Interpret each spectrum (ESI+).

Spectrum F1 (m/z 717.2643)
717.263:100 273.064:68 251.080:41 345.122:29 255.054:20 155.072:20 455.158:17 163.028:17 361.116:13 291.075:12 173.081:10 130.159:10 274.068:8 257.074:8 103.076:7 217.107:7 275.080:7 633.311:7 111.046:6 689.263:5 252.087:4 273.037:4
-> By mass alone: 130.159 C8H20N+, 111.046 C6H7O2+. RT = 5.3 min

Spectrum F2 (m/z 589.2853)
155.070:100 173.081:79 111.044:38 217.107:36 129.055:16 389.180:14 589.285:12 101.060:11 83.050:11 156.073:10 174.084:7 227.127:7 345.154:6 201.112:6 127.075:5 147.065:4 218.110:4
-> Ion formula probably C28H45O13+. RT = 5.3 min.
Assigned peaks: m/z 83.050 C5H7O+; m/z 101.060 C5H9O2+; m/z 111.044 C6H7O2+; m/z 127.075 C7H11O2+; m/z 129.055 C6H9O3+; m/z 147.065 C6H11O4+; m/z 173.081 C8H13O4+; m/z 201.112 C10H17O4+; m/z 217.107 C10H17O5+; m/z 227.127 C12H19O4+; m/z 345.154 C16H25O8+; m/z 389.180 C18H29O9+; m/z 589.285 precursor

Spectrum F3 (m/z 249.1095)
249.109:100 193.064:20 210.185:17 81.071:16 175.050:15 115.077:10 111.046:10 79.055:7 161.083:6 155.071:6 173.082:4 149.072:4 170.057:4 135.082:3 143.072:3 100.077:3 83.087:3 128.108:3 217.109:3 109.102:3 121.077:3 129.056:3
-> Ion formula probably C12H18NaO4+. This scan alone may not settle the call. RT = 5.3 min

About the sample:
Sample origin: Homo sapiens
MS platform: Q Exactive
Preparation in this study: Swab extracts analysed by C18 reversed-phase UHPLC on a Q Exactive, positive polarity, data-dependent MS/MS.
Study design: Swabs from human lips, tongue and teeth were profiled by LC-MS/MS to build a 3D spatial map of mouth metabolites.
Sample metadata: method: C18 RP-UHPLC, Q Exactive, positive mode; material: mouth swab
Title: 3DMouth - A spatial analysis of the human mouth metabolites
